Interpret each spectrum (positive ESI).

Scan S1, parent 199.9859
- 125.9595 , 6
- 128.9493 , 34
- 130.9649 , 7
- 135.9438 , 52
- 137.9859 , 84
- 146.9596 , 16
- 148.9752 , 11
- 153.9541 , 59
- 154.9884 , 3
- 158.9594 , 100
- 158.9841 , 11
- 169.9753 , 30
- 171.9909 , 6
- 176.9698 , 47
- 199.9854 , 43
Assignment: Likely inorganic or metal-containing ion. tR 6.0 min.

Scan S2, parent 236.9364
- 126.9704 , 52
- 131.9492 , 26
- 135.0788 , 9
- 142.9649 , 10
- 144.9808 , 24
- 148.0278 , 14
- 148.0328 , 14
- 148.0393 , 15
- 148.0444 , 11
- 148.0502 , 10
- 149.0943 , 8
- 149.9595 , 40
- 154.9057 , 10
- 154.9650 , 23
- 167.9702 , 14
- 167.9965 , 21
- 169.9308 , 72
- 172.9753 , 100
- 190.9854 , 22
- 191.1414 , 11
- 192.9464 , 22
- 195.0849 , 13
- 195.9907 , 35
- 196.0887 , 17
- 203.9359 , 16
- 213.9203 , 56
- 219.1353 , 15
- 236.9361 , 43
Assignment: Likely inorganic or metal-containing ion. tR 6.1 min.

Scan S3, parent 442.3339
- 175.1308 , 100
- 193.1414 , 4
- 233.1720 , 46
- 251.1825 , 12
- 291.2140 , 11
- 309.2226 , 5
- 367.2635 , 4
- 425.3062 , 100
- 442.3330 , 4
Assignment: C21H48NO8+; most likely C21H44O8 as [M+NH4]+. No structure assigned. Likely class: Organooxygen compounds. tR 6.2 min.
Assigned peaks: m/z 442.3330 C21H48NO8+ precursor; m/z 425.3062 C21H45O8+ (loss of NH3); m/z 251.1825 C12H27O5+; m/z 233.1720 C12H25O4+; m/z 175.1308 C9H19O3+

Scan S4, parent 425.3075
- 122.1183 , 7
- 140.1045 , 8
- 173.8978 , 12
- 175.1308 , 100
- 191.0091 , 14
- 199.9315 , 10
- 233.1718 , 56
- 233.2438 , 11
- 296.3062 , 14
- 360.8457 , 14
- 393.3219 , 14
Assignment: [M+H]+ of C21H44O8, probably PPG (7), CC(O)COC(C)COC(C)COC(C)COC(C)COC(C)COC(C)CO. tR 6.2 min.
Assigned peaks: m/z 233.1718 C12H25O4+; m/z 175.1308 C9H19O3+
Possible structures for C21H44O8 [M+H]+ (probability): 0.77 PPG (7), CC(O)COC(C)COC(C)COC(C)COC(C)COC(C)COC(C)CO; 0.23 other

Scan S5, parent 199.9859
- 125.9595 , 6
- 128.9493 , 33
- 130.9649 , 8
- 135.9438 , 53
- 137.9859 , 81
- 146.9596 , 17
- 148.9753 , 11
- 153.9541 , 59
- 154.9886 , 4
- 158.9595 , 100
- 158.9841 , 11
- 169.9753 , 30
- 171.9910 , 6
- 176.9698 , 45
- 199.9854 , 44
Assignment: Likely inorganic or metal-containing ion. tR 6.1 min.

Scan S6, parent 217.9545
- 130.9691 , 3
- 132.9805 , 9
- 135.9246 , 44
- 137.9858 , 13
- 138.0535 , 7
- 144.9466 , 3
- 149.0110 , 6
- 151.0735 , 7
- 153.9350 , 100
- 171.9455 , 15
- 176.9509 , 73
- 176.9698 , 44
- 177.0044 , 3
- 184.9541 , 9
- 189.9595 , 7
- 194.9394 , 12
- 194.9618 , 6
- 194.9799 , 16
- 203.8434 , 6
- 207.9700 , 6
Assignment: Likely inorganic or metal-containing ion. tR 6.0 min.

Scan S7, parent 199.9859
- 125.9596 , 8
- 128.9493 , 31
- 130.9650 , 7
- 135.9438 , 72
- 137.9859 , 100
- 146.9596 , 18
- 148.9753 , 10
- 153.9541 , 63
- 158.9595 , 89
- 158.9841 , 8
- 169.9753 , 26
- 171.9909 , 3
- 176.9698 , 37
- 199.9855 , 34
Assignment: Likely inorganic or metal-containing ion. tR 6.2 min.

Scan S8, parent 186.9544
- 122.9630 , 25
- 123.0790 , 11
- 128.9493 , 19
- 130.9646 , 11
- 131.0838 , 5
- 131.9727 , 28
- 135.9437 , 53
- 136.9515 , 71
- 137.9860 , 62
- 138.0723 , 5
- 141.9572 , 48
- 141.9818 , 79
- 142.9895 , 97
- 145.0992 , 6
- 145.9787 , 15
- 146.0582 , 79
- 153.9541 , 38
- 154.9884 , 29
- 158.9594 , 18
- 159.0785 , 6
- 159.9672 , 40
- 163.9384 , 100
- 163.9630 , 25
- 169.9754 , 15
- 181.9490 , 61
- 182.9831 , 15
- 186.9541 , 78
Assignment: Likely inorganic or metal-containing ion. tR 6.2 min.

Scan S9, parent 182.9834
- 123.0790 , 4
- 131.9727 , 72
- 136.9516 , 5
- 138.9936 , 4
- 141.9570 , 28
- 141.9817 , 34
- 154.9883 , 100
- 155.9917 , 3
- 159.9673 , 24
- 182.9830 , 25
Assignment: Likely inorganic or metal-containing ion. tR 6.2 min.

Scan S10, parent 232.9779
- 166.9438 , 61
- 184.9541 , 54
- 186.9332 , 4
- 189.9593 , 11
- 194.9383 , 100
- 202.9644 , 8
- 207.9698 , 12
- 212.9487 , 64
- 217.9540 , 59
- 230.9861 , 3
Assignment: Likely inorganic or metal-containing ion. tR 6.2 min.

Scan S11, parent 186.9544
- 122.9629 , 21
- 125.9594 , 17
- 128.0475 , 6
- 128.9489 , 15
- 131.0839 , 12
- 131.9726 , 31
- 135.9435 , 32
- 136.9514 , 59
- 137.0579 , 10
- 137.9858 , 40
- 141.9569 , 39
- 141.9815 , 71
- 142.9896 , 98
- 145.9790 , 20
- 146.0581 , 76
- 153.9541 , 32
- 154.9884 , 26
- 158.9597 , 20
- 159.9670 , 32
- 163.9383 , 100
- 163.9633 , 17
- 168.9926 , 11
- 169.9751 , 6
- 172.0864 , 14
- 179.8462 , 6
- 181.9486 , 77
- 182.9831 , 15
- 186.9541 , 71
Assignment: Likely inorganic or metal-containing ion. tR 6.1 min.

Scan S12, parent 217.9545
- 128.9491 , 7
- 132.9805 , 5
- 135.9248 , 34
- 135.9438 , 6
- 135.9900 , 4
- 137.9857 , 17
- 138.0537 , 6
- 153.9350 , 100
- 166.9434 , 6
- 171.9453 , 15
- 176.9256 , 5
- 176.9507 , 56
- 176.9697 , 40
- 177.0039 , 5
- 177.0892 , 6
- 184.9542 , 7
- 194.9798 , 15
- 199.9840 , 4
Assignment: Likely inorganic or metal-containing ion. tR 6.2 min.

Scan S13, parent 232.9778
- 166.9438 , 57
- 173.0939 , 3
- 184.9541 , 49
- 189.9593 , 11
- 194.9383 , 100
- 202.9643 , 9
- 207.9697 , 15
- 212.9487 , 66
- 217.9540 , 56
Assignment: Likely inorganic or metal-containing ion. tR 6.3 min.

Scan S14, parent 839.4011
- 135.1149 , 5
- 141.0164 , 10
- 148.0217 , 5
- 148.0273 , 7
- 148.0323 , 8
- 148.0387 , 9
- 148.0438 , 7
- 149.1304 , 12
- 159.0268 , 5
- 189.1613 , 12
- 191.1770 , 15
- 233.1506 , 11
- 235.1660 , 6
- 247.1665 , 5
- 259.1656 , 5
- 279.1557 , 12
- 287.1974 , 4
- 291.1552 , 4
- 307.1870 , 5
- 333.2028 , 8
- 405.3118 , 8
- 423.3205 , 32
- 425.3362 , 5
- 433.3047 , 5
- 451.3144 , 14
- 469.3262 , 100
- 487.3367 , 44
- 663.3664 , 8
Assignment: No confident match or formula. tR 6.3 min.

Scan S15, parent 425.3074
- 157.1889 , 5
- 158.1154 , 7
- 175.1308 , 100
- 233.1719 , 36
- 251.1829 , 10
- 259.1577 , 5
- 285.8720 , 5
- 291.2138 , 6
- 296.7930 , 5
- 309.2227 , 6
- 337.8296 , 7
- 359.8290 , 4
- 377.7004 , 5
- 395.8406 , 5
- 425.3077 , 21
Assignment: C21H45O8+; most likely C21H44O8 as [M+H]+. No structure assigned. Likely class: Organooxygen compounds. tR 6.0 min.
Assigned peaks: m/z 425.3077 C21H45O8+ precursor; m/z 309.2227 C15H33O6+; m/z 291.2138 C15H31O5+; m/z 251.1829 C12H27O5+; m/z 233.1719 C12H25O4+; m/z 175.1308 C9H19O3+
Possible structures for C21H44O8 [M+H]+ (probability): 0.30 PPG (7), CC(O)COC(C)COC(C)COC(C)COC(C)COC(C)COC(C)CO; 0.04 OCCCOCCCOCCCOCCCOCCCOCCCOCCCO; 0.66 other

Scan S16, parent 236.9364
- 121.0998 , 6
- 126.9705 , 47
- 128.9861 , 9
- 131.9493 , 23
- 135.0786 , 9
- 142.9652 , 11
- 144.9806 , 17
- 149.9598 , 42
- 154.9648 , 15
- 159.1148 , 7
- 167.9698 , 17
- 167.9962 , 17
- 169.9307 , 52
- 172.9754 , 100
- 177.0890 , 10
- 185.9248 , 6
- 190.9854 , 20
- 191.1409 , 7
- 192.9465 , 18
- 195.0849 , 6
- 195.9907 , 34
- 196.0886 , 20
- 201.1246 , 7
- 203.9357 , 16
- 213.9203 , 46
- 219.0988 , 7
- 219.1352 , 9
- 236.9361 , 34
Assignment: Likely inorganic or metal-containing ion. tR 6.0 min.

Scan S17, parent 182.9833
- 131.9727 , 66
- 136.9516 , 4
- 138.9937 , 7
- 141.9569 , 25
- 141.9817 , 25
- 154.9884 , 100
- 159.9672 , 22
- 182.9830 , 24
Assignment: Likely inorganic or metal-containing ion. tR 6.0 min.

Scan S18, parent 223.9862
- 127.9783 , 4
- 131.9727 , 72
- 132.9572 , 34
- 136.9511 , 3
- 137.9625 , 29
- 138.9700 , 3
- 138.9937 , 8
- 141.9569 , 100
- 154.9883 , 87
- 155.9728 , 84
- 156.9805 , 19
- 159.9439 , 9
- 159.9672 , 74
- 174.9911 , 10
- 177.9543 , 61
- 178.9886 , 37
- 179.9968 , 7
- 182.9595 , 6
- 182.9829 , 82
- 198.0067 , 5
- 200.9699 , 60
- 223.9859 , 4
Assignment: Likely inorganic or metal-containing ion. tR 6.0 min.

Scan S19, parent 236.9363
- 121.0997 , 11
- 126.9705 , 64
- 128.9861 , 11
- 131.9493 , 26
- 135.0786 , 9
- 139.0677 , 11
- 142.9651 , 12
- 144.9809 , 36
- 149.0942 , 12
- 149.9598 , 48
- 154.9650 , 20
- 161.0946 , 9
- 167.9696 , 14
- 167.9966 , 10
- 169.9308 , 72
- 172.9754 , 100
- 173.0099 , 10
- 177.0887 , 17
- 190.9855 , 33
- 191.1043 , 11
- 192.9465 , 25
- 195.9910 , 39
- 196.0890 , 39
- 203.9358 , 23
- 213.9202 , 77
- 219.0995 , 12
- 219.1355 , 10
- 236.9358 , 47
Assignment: Likely inorganic or metal-containing ion. tR 6.3 min.

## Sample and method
Mass spectrometer: Orbitrap Fusion
Preparation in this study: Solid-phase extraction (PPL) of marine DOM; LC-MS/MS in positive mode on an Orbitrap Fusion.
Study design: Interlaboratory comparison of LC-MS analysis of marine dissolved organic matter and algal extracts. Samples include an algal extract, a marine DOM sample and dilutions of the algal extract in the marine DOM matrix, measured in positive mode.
Method: positive mode MS2, Orbitrap Fusion
Run type: pooled QC
Dataset: DOM Interlab-LCMS 2021 - lab20
Keywords: DOM, Inter-Lab study
